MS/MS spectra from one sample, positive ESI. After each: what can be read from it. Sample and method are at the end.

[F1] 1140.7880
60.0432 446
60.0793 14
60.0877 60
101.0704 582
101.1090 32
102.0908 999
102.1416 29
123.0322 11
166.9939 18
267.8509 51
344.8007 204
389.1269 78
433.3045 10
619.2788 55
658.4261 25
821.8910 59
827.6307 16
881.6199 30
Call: Low-mass fragments fit 101.0704 C4H9N2O+, 60.0432 C2H6NO+. Formula: undetermined. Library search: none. Elutes at 6.9 min.

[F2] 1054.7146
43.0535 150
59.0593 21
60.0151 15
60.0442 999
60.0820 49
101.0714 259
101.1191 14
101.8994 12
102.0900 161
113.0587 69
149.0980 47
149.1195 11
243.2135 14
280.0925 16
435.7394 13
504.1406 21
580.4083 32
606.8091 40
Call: Low-mass fragments fit 101.0714 C4H9N2O+, 60.0442 C2H6NO+, 43.0535 C3H7+. Formula: undetermined. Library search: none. Elutes at 6.8 min.

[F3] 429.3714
57.0696 6
71.0854 48 C5H11+
95.0854 24 C7H11+
99.1150 23
108.8697 10
123.1155 19 C9H15+
163.1140 14
165.0915 251 C10H13O2+
165.1435 9
191.1073 32 C12H15O2+
205.1202 23
205.2575 16
366.2401 6
427.2264 10
429.3718 999 C29H49O2+ precursor
Call: Ion formula probably C29H49O2+. Elutes at 6.9 min.
Chance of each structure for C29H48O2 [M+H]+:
- Cc1c(C)c2c(c(C)c1O)C=CC(C)(CCCC(C)CCCC(C)CCCC(C)C)O2 30%
- Cc1c(C)c2c(c(C)c1O)CCC(C)(CCCC(C)CCCC(C)CCC1CC1C)O2 6%
- none of these 64%

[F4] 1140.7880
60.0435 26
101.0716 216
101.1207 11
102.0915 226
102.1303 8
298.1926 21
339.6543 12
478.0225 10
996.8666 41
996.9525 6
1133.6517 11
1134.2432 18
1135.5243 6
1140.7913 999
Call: Low-mass fragments fit 101.0716 C4H9N2O+, 60.0435 C2H6NO+. Formula: undetermined. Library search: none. Elutes at 7.0 min.

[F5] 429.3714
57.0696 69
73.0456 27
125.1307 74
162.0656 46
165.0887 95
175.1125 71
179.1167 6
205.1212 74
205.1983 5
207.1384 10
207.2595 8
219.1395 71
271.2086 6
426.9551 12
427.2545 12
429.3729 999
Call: Ion formula probably C29H49O2+. This scan alone may not settle the call. Elutes at 6.9 min.

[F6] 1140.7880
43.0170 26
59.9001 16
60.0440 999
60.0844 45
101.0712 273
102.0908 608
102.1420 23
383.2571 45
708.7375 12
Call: Low-mass fragments fit 101.0712 C4H9N2O+, 60.0440 C2H6NO+. Formula: undetermined. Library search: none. Elutes at 7.0 min.

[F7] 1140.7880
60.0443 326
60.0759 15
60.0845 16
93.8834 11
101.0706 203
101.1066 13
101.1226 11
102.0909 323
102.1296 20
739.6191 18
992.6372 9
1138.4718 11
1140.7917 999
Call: Low-mass fragments fit 101.0706 C4H9N2O+, 60.0443 C2H6NO+. Formula: undetermined. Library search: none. Elutes at 7.2 min.

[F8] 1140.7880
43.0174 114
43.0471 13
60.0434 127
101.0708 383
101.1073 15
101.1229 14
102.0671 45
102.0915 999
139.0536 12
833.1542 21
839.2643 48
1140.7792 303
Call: Low-mass fragments fit 101.0708 C4H9N2O+, 60.0434 C2H6NO+, 43.0174 C2H3O+. Formula: undetermined. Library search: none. Elutes at 6.9 min.

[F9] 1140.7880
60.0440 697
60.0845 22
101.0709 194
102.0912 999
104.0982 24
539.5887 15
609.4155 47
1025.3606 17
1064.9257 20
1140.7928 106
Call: Low-mass fragments fit 101.0709 C4H9N2O+, 60.0440 C2H6NO+. Formula: undetermined. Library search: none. Elutes at 7.2 min.

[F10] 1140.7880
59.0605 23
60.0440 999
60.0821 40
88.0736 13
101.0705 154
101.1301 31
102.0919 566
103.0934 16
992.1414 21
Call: Low-mass fragments fit 102.0919 C5H12NO+, 101.0705 C4H9N2O+, 60.0440 C2H6NO+. Formula: undetermined. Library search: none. Elutes at 7.2 min.

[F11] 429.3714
43.0171 765 C2H3O+
43.0541 417 C3H7+
57.0699 317 C4H9+
57.0881 52
93.0708 498 C7H9+
121.0890 226
121.1006 48 C9H13+
163.1079 350
163.1359 48
165.0889 999
177.0910 449 C11H13O2+
191.1036 389
205.1237 267
219.1381 117 C14H19O2+
Call: C29H49O2+; most likely C29H48O2 as [M+H]+. No structure assigned. Class: Prenol lipids. Elutes at 7.0 min.
Chance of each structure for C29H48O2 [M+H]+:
- CC(=CCCC1(C)CCc2c(C)c(O)c(C)c(C)c2O1)CCCC(C)CCCC(C)C 38%
- none of these 62%

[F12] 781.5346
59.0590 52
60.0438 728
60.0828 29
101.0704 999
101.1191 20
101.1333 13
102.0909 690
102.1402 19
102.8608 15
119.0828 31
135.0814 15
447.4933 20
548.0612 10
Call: Low-mass fragments fit 101.0704 C4H9N2O+, 60.0438 C2H6NO+. Formula: undetermined. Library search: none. Elutes at 7.2 min.

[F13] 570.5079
327.2075 41
509.6940 42
509.7427 8
509.8047 51
509.8209 23
526.4359 61
526.5530 5
534.4916 25
552.4955 283 C34H66NO4+ (loss of H2O)
555.4199 11
570.5081 999 C34H68NO5+ precursor
Call: A weak lead: Cer 34:1;O4, C34H67NO5, [M+H]+. Elutes at 6.8 min.

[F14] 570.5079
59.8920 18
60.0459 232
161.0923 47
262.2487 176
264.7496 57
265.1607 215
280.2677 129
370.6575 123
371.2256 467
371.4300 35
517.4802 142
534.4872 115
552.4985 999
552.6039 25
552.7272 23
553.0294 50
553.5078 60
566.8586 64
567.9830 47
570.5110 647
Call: Composition C34H68NO5+; not identified further. This scan alone may not settle the call. Elutes at 6.8 min.

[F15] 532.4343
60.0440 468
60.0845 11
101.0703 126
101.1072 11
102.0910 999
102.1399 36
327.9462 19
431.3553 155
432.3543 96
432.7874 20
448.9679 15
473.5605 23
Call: Low-mass fragments fit 101.0703 C4H9N2O+, 60.0440 C2H6NO+. Formula: undetermined. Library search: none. Elutes at 7.0 min.

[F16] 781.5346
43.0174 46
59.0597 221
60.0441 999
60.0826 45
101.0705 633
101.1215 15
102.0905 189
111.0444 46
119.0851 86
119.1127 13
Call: Low-mass fragments fit 119.0851 C9H11+, 101.0705 C4H9N2O+, 60.0441 C2H6NO+, 59.0597 C2H7N2+. Formula: undetermined. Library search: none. Elutes at 7.2 min.

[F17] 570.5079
83.0853 33 C6H11+
189.1639 44 C14H21+
224.9319 10
263.2367 22 C18H31O+
280.2603 20
281.2677 33
290.3606 7
298.2762 25
314.2662 10 C18H36NO3+
371.2230 12
516.4770 35 C34H62NO2+ (loss of 3 H2O)
534.4875 41 C34H64NO3+ (loss of 2 H2O)
534.7755 19
552.4995 242 C34H66NO4+ (loss of H2O)
553.4996 16
553.6869 9
554.8357 5
566.9538 9
567.8023 6
570.5100 999 C34H68NO5+ precursor
Call: A weak lead: Cer 34:1;O4, C34H67NO5, [M+H]+. Elutes at 6.7 min.

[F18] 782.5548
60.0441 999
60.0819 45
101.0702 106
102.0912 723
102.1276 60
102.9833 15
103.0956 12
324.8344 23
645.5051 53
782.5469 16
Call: Low-mass fragments fit 102.1276 C6H16N+, 101.0702 C4H9N2O+, 60.0441 C2H6NO+. Formula: undetermined. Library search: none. Elutes at 7.0 min.

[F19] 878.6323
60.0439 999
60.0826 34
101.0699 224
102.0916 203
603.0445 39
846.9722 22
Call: Low-mass fragments fit 102.0916 C5H12NO+, 101.0699 C4H9N2O+, 60.0439 C2H6NO+. Formula: undetermined. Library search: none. Elutes at 6.8 min.

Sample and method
Species: Thapsia garganica
Preparation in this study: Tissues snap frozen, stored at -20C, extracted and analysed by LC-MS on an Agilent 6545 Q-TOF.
Study: Thapsia Chemical Defense
Repository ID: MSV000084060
